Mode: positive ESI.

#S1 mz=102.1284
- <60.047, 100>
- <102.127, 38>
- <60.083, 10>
Ion formula probably C6H16N+. Some main peaks are unassigned, so the spectrum may be mixed. It comes off at 0.1 min.

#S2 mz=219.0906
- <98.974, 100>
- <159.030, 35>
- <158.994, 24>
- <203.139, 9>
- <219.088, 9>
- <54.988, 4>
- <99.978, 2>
Likely metal adduct ion. It comes off at 0.2 min.

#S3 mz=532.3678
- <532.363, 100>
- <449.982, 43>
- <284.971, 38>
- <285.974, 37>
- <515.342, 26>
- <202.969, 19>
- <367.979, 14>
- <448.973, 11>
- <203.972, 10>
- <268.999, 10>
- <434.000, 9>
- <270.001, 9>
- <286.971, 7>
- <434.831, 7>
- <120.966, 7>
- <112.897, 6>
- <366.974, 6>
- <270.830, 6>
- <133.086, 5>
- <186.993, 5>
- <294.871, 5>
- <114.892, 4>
Precursor loses NH3 to 515.342. It comes off at 0.4 min.

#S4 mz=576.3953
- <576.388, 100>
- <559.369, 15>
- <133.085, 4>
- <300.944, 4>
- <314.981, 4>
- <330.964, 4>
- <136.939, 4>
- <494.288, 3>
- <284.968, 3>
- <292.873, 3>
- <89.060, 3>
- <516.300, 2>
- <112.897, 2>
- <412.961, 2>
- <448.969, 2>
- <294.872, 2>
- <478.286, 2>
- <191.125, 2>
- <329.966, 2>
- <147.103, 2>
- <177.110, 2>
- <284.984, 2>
Precursor loses NH3 to 559.369. By mass alone: 89.060 C4H9O2+. Often a marker: 89.060 (polyethylene glycol unit); isomers are possible. It comes off at 0.4 min.

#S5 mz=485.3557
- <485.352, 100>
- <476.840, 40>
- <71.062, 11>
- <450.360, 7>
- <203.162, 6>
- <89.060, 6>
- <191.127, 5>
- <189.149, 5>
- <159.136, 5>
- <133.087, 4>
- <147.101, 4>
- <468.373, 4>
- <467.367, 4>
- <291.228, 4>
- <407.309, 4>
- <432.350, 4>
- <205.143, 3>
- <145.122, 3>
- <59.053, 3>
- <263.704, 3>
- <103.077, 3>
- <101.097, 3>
By mass alone: 101.097 C6H13O+, 89.060 C4H9O2+. It comes off at 0.7 min.

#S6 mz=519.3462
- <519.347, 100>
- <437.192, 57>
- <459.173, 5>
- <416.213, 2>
Ion formula probably C25H52NaO9+. This ion alone may not settle the call. It comes off at 0.7 min.

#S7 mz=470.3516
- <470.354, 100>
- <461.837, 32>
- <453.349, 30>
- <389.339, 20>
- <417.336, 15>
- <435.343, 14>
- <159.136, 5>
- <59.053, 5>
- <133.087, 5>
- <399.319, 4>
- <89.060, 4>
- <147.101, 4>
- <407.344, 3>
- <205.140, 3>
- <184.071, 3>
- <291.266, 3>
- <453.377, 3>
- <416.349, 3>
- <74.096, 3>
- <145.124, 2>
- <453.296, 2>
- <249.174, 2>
By mass alone: 89.060 C4H9O2+, 74.096 C4H12N+. It comes off at 1.0 min.

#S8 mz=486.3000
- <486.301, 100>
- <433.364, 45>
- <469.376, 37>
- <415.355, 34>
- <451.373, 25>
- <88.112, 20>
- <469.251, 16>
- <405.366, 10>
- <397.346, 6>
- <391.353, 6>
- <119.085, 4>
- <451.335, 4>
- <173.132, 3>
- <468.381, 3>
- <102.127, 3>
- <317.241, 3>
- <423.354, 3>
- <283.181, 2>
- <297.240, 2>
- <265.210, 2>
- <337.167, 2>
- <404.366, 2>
By mass alone: 102.127 C6H16N+, 88.112 C5H14N+. It comes off at 1.0 min.

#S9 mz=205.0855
- <149.023, 100> [C8H5O3+ loss of C4H8]
- <93.037, 13>
- <121.029, 10> [C7H5O2+ loss of C5H8O]
- <91.051, 6>
- <186.985, 5>
- <118.085, 5>
- <159.079, 4>
- <159.115, 4>
- <145.006, 3>
- <116.057, 3>
- <205.089, 3>
- <103.002, 3>
- <170.110, 3>
- <163.023, 3>
- <135.083, 2>
- <127.959, 2>
- <125.093, 2>
[M+H-H2O]+ of C12H14O4; best candidate, uncertain: Monobutyl phthalate, CCCCOC(=O)c1ccccc1C(=O)O. A better scan would help confirm this. It comes off at 1.1 min.
Structure candidates for C12H14O4 [M+H-H2O]+, most likely first: Monobutyl phthalate, CCCCOC(=O)c1ccccc1C(=O)O 0.53 | none of these 0.47

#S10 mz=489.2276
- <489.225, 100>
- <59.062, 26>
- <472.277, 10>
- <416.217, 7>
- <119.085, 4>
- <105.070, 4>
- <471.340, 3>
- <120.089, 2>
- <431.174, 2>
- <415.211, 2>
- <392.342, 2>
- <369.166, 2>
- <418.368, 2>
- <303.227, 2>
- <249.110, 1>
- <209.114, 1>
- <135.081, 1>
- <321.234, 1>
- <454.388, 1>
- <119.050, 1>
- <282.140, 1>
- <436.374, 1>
By mass alone: 119.085 C9H11+, 105.070 C8H9+. It comes off at 1.4 min.

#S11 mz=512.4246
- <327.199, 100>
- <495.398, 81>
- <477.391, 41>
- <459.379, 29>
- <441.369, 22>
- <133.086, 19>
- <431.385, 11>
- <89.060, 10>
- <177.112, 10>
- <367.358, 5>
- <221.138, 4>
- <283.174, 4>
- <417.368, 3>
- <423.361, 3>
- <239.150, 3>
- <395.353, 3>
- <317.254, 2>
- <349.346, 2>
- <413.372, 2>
Precursor loses NH3 to 495.398, H2O + NH3 to 477.391. By mass alone: 89.060 C4H9O2+. It comes off at 1.5 min.

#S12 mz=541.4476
- <541.452, 100> [C32H61O6+ (precursor)]
- <505.426, 88> [C32H57O4+ loss of 2 H2O]
- <523.433, 85> [C32H59O5+ loss of H2O]
- <506.421, 55>
- <524.437, 46>
- <483.364, 34> [C28H51O6+ loss of C4H10]
- <281.246, 30> [C18H33O2+]
- <219.172, 29>
- <317.265, 25>
- <470.403, 21>
- <488.424, 17>
- <263.235, 16> [C18H31O+]
- <469.400, 15>
- <487.402, 14> [C28H55O6+ loss of C4H6]
- <523.462, 13>
- <487.419, 12>
- <524.315, 12>
- <225.186, 10> [C14H25O2+]
- <393.156, 9>
- <363.286, 9>
- <482.353, 8>
- <341.296, 6>
Ion formula probably C32H61O6+. This ion alone may not settle the call. It comes off at 2.0 min.

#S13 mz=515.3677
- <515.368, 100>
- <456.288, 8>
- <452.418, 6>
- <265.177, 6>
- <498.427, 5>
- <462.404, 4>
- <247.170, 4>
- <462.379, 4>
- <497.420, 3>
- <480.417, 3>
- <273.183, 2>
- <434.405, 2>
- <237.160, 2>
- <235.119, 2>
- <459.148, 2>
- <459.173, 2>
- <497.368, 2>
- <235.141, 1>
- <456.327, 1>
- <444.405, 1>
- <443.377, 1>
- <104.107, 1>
By mass alone: 104.107 C5H14NO+. It comes off at 2.0 min.

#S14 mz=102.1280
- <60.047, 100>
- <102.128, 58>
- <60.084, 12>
Ion formula probably C6H16N+. It comes off at 2.0 min.

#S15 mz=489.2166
- <377.090, 100> [C15H23O7P2+]
- <489.214, 65> [C23H39O7P2+ (precursor)]
- <433.152, 57> [C19H31O7P2+ loss of C4H8]
- <321.027, 43> [C11H15O7P2+]
- <147.019, 12> [C5H8O3P+]
- <175.014, 3>
- <241.062, 3>
Ion formula probably C23H39O7P2+. This ion alone may not settle the call. It comes off at 2.1 min.

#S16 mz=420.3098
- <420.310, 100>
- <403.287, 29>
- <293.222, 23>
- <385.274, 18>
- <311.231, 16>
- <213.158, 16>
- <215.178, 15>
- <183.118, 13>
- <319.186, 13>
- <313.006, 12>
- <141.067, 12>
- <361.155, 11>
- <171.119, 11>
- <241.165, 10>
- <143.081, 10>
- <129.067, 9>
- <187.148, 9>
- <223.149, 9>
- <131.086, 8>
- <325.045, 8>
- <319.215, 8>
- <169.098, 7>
Ion formula probably C25H42NO4+. It comes off at 2.1 min.

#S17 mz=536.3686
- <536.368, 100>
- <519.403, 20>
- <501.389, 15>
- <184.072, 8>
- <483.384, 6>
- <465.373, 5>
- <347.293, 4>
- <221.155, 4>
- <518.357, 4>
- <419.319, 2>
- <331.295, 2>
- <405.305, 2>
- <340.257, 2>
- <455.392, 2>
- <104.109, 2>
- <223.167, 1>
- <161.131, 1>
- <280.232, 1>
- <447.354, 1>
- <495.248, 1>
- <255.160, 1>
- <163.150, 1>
Ion formula C27H55NO7P+; adduct and structure open. It comes off at 2.2 min.

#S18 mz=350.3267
- <151.096, 100> [C6H15O4+]
- <333.299, 47> [C19H41O4+ loss of NH3]
- <350.326, 44> [C19H44NO4+ (precursor)]
- <89.061, 22>
- <133.086, 8>
Tentatively 2-[2-(2-tridecoxyethoxy)ethoxy]ethanol, CCCCCCCCCCCCCOCCOCCOCCO or a related isomer (C19H40O4, [M+NH4]+). It comes off at 2.3 min.
Structure candidates for C19H40O4 [M+NH4]+, most likely first: 2-[2-(2-tridecoxyethoxy)ethoxy]ethanol, CCCCCCCCCCCCCOCCOCCOCCO 0.51 | none of these 0.49

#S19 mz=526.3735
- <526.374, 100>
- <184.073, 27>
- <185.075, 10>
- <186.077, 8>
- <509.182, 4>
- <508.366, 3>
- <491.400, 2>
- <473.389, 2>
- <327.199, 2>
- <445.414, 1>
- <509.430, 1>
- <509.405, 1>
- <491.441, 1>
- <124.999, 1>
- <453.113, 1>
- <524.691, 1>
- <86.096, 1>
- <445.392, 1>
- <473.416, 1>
Ion formula probably C26H55NO7P+. What was isolated is the M+2 isotope of that ion. It comes off at 2.3 min.

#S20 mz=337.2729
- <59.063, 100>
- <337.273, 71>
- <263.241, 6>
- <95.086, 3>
Ion formula probably C21H37O3+. It comes off at 2.4 min.

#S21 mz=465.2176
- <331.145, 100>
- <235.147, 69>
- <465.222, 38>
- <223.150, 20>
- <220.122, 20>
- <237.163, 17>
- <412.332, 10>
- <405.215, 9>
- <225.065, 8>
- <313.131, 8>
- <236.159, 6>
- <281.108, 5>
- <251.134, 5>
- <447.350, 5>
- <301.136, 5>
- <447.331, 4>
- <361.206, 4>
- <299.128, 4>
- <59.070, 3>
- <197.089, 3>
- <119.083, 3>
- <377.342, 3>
Formula candidates: C27H33N2O3S+ (81% of fragment height). It comes off at 2.4 min.

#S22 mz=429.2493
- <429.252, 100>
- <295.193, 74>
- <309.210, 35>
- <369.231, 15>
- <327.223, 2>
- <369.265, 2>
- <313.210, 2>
Precursor loses C2H4O2 to 369.231. Formula candidates: C20H37N4O4S+ (85% of fragment height). It comes off at 2.8 min.

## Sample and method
Organism or sample type: Homo sapiens
Clinical group: fatty liver disease (NAFLD)
Time: baseline
Material: serum
Method: positive mode QTOF
Treatment: subcutaneous leptin
Dataset: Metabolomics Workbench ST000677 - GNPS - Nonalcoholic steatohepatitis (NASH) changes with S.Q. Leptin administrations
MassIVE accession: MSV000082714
